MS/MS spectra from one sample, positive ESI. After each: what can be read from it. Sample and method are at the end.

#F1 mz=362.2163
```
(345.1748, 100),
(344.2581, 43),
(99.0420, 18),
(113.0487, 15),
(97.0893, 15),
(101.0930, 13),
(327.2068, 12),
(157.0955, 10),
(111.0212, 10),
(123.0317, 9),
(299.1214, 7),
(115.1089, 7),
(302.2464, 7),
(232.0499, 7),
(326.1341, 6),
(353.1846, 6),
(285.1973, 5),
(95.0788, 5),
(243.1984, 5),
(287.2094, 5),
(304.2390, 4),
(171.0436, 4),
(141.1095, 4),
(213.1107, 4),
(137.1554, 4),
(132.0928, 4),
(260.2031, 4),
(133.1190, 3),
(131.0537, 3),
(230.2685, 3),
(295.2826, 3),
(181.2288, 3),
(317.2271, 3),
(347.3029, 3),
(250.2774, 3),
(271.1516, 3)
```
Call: The ion is C17H32NO7+. A better scan would help confirm this. Observed at 9.3 min.

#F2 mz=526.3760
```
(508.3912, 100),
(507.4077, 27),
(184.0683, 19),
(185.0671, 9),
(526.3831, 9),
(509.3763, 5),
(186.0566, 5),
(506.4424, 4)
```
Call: Best ion formula, uncertain: C26H55NO7P+. The selected precursor is its M+2 isotope peak. Observed at 9.3 min.

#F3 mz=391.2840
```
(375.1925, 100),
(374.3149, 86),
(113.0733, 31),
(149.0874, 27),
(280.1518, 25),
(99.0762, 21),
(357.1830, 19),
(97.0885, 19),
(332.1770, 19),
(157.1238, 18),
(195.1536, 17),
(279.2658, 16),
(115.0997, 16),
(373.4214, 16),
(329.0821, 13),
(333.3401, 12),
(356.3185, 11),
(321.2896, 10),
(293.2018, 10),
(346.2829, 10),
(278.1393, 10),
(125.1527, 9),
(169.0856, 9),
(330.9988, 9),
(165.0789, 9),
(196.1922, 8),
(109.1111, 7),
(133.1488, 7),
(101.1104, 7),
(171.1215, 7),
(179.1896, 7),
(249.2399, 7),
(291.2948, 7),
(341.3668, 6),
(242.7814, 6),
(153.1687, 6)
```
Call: Best ion formula, uncertain: C24H39O4+. A better scan would help confirm this. Observed at 9.5 min.

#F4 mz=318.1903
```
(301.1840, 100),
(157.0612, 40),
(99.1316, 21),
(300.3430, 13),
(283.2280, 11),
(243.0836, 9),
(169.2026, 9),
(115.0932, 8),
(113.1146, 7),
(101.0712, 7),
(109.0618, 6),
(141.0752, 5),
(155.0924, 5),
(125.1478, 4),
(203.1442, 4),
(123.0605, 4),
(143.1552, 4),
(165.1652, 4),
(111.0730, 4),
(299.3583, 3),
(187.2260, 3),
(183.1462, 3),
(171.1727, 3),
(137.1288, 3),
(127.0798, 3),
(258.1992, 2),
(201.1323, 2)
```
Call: The ion is C15H28NO6+. A better scan would help confirm this. Much of the strong signal is not assigned to this ion. Observed at 9.6 min.

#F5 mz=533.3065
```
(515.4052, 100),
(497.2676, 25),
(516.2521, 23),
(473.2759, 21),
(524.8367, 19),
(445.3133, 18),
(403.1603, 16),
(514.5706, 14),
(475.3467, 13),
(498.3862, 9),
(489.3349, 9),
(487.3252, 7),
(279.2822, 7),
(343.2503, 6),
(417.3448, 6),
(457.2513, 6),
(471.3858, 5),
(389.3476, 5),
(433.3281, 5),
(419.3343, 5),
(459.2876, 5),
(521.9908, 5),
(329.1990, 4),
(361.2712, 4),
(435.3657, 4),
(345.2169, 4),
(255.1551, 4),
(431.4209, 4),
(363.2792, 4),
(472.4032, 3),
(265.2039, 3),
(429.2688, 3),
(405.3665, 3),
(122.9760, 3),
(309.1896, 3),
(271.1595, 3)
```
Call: Best ion formula, uncertain: C28H46NaO8+. A better scan would help confirm this. Observed at 9.6 min.

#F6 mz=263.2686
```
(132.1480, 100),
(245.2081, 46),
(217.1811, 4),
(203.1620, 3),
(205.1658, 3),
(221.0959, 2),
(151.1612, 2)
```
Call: Best ion formula, uncertain: C14H35N2O2+. A better scan would help confirm this. Much of the strong signal is not assigned to this ion. Observed at 9.9 min.

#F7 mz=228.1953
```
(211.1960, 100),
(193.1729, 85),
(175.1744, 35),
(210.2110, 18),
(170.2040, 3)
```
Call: The ion is C13H26NO2+. A better scan would help confirm this. Much of the strong signal is not assigned to this ion. Observed at 9.9 min.

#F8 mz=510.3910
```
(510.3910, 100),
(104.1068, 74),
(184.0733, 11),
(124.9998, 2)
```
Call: Probably LPC O-18:0, C26H56NO6P, as [M+H]+. Estimated probability 0.75. Observed at 10.1 min.
Assigned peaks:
  510.3910: C26H57NO6P+ precursor
  184.0733: C5H15NO4P+
  104.1068: C5H14NO+

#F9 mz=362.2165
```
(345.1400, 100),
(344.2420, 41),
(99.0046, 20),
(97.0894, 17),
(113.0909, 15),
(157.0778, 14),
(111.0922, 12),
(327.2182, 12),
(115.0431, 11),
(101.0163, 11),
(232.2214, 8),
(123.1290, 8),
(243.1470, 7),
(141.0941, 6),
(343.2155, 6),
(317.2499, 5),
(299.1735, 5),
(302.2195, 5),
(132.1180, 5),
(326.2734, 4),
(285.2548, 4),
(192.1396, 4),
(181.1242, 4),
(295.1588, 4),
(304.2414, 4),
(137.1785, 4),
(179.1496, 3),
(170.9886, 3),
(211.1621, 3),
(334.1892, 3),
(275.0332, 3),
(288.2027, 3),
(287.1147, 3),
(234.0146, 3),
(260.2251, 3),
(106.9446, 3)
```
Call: The ion is C17H32NO7+. A better scan would help confirm this. Observed at 10.2 min.

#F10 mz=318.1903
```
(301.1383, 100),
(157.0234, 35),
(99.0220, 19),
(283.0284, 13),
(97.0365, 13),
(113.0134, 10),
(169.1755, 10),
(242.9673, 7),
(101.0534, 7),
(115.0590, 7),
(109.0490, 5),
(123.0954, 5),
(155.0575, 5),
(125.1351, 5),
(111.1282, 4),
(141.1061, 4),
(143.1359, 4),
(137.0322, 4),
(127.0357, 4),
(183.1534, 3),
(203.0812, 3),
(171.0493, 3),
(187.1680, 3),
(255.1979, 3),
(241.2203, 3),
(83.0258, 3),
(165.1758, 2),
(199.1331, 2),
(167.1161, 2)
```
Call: The ion is C15H28NO6+. A better scan would help confirm this. Much of the strong signal is not assigned to this ion. Observed at 10.2 min.

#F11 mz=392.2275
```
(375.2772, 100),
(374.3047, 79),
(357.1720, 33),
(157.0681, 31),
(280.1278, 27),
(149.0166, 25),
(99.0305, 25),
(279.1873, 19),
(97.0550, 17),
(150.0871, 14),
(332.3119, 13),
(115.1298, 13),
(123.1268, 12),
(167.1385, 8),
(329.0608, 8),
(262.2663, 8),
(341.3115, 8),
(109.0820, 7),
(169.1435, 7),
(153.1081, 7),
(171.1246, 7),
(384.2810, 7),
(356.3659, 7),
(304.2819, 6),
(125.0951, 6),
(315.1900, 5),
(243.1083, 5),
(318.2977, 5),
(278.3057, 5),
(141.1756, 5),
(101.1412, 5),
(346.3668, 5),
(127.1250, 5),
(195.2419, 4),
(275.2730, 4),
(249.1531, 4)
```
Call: Best ion formula, uncertain: C18H34NO8+. A better scan would help confirm this. Observed at 10.4 min.

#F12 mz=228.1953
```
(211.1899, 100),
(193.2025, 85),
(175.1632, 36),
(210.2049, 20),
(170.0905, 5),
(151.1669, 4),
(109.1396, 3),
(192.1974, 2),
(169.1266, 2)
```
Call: Best ion formula, uncertain: C13H26NO2+. A better scan would help confirm this. Much of the strong signal is not assigned to this ion. Observed at 10.5 min.

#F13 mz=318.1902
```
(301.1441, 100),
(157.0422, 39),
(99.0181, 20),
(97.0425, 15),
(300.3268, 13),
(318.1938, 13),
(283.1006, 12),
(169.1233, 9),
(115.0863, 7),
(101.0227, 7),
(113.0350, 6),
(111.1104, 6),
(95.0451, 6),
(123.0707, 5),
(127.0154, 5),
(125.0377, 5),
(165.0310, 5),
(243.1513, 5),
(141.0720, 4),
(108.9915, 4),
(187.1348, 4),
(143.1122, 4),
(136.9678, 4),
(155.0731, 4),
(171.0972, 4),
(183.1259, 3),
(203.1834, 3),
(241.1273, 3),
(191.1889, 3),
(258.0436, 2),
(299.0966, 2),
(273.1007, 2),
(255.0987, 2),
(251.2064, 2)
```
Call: The ion is C15H28NO6+. A better scan would help confirm this. Much of the strong signal is not assigned to this ion. Observed at 10.5 min.

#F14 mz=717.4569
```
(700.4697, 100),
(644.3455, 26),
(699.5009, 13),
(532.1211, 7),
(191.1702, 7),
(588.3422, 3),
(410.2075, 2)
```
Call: Best ion formula, uncertain: C42H61N4O6+. A better scan would help confirm this. Much of the strong signal is not assigned to this ion. Observed at 10.8 min.

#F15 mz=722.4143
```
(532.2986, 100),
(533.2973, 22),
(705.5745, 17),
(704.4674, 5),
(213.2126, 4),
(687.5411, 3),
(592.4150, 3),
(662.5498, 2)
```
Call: Best ion formula, uncertain: C42H57N3NaO6+. A better scan would help confirm this. Observed at 10.9 min.

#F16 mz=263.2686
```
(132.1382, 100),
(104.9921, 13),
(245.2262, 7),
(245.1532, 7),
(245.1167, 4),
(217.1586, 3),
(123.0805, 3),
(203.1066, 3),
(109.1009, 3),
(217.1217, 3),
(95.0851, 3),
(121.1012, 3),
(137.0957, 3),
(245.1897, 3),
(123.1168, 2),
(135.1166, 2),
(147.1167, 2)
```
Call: Best ion formula, uncertain: C14H35N2O2+. Estimated probability 0.74. Observed at 11.0 min.
Assigned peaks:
  132.1382: C7H18NO+

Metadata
Instrument: LTQ Velos ETD
Run type: pooled QC
Method: LC-MS/MS lipidomics positive mode
Study: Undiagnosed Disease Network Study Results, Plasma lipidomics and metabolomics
